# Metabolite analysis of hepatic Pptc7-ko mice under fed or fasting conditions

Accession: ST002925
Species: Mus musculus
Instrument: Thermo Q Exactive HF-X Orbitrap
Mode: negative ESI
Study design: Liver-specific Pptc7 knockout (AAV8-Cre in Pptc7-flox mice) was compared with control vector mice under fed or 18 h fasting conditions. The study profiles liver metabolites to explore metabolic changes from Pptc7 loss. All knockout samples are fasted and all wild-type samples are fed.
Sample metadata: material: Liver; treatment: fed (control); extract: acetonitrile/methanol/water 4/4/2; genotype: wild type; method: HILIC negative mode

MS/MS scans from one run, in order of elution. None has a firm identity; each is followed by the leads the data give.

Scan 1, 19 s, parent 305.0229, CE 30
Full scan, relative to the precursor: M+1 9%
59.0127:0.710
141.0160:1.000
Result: Likely salt cluster ion: C8H12O8Na3-.

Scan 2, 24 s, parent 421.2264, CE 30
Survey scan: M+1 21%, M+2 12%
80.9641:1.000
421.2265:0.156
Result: Tentatively Docusate, CCCCC(CC)COC(=O)CC(C(=O)OCC(CC)CCCC)S(=O)(=O)O (C20H38O7S, [M-H]-).
Structure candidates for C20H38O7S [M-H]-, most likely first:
- Docusate, CCCCC(CC)COC(=O)CC(C(=O)OCC(CC)CCCC)S(=O)(=O)O, p=0.52
- CC(COC(=O)CC(C(=O)OCC(C)CC(C)(C)C)S(=O)(=O)O)CC(C)(C)C, p=0.09
- 1,4-dioctoxy-1,4-dioxobutane-2-sulfonic acid, CCCCCCCCOC(=O)CC(C(=O)OCCCCCCCC)S(=O)(=O)O, p=0.08
- 1,4-di(octan-4-yloxy)-1,4-dioxobutane-2-sulfonic acid, CCCCC(CCC)OC(=O)CC(C(=O)OC(CCC)CCCC)S(=O)(=O)O, p=0.05
- 1,4-di(octan-2-yloxy)-1,4-dioxobutane-2-sulfonic acid, CCCCCCC(C)OC(=O)CC(C(=O)OC(C)CCCCCC)S(=O)(=O)O, p=0.04
- none of these, p=0.22
Annotated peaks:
- 80.9641 = HO3S-
- 421.2265 = C20H37O7S- (precursor)

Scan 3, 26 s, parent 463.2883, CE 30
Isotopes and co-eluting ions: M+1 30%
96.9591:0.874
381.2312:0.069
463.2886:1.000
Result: Ion formula probably C27H43O4S-.
Structure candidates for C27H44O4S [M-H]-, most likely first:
- cholesta-5,7-dien-3beta-ol 3-sulfate, CC(C)CCCC(C)C1CCC2C3=CC=C4CC(OS(=O)(=O)O)CCC4(C)C3CCC21C, p=0.26
- Vitamin D3 sulfoconjugate, C=C1CCC(OS(=O)(=O)O)CC1=CC=C1CCCC2(C)C1CCC2C(C)CCCC(C)C, p=0.06
- none of these, p=0.68
Annotated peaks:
- 96.9591 = HO4S-
- 463.2886 = C27H43O4S- (precursor)

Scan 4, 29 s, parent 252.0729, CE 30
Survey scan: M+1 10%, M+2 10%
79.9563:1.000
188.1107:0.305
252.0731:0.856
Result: Ion C9H18NO3S2-, likely [M-H]- of C9H19NO3S2; structure open.
Annotated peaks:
- 188.1107 = C9H18NOS- (loss of O2S)
- 252.0731 = C9H18NO3S2- (precursor)

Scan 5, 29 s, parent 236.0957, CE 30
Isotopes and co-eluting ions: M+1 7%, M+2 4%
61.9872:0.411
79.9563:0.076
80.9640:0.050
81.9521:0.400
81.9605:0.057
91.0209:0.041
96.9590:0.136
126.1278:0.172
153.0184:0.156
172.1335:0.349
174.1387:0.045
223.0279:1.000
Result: No confident match or formula.

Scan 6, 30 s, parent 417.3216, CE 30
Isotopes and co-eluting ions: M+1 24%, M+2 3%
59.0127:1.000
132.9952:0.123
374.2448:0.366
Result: Ion formula probably C23H45O6-.
Annotated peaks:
- 59.0127 = C2H3O2-

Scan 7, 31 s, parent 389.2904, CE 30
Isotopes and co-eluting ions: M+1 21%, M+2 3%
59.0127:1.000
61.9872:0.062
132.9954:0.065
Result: Ion formula probably C21H41O6-.
Annotated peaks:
- 59.0127 = C2H3O2-

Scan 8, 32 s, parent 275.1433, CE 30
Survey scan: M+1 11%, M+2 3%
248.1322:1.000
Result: Candidate ion formulas, none certain: C12H23N2O3S- (score 0.83, explains 82%). If right, neutral C12H24N2O3S, [M-H]-.
